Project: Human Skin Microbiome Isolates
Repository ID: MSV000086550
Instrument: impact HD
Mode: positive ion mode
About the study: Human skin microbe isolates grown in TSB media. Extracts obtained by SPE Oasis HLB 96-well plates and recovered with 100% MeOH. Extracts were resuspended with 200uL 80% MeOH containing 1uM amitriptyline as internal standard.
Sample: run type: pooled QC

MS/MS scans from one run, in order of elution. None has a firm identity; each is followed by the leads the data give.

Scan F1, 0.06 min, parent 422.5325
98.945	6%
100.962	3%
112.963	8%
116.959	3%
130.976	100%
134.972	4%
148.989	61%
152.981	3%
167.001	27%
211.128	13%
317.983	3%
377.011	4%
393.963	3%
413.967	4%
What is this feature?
Likely inorganic or metal-containing ion. Estimated probability 0.80.

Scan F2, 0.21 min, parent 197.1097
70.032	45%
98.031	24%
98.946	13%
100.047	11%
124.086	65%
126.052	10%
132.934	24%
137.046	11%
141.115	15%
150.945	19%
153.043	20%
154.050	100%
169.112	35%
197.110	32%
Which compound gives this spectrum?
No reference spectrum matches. Formula: undetermined.

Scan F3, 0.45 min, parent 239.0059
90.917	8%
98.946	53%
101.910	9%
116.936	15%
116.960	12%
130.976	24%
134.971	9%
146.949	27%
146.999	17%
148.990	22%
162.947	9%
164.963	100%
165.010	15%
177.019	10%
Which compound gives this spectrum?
Likely inorganic or metal-containing ion. Estimated probability 0.80.

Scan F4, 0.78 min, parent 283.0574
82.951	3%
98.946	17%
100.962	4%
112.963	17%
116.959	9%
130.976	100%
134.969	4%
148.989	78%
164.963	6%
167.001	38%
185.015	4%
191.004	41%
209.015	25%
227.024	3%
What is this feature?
Likely inorganic or metal-containing ion. Estimated probability 0.80.

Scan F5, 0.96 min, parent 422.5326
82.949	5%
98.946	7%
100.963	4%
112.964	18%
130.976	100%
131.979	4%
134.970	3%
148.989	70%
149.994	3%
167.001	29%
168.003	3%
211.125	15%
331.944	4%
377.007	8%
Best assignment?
Likely inorganic or metal-containing ion. Estimated probability 0.80.

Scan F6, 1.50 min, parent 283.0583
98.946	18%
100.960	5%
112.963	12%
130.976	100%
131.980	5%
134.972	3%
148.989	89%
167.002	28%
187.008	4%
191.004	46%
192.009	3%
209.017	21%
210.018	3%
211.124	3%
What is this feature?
Likely inorganic or metal-containing ion. Estimated probability 0.80.

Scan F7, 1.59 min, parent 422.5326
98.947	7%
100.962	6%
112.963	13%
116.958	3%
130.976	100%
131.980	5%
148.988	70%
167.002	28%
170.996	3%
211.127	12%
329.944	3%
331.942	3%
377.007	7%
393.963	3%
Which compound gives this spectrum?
Likely inorganic or metal-containing ion. Estimated probability 0.80.

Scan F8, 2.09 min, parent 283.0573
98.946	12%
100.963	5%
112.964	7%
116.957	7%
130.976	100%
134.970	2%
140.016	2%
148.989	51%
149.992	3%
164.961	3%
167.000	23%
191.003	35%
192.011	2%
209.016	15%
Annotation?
Likely inorganic or metal-containing ion. Estimated probability 0.80.

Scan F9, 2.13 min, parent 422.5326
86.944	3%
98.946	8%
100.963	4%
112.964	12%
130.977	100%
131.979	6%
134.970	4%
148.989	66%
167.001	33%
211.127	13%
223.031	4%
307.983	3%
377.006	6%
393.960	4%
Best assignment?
Likely inorganic or metal-containing ion. Estimated probability 0.80.

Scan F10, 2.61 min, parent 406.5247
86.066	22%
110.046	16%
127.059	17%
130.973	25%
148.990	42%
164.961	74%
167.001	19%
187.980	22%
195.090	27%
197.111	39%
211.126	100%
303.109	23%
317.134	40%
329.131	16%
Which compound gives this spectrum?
Likely inorganic or metal-containing ion. This scan alone may not settle the call. Estimated probability 0.78.

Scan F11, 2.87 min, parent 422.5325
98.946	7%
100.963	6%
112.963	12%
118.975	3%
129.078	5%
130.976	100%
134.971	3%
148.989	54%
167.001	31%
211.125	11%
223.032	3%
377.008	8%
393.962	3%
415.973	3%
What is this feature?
Likely inorganic or metal-containing ion. Estimated probability 0.80.

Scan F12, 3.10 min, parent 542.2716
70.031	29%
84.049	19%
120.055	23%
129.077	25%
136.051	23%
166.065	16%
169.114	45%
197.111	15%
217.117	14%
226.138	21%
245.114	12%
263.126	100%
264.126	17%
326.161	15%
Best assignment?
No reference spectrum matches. Formula: undetermined. Fragments with one fitting formula: 120.055 C6H6N3+.

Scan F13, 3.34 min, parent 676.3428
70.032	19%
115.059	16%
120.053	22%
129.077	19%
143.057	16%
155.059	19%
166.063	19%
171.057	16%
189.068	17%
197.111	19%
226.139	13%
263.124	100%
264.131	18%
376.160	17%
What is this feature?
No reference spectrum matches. Formula: undetermined.

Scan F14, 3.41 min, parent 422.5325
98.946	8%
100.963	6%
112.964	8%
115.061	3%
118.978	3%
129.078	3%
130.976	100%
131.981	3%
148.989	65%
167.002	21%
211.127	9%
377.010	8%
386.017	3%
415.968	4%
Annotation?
Likely inorganic or metal-containing ion. Estimated probability 0.80.

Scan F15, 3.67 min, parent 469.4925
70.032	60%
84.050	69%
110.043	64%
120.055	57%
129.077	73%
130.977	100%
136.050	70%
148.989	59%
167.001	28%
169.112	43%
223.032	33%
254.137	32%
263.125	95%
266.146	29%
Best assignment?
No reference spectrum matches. Formula: undetermined. Fragments with one fitting formula: 120.055 C6H6N3+.
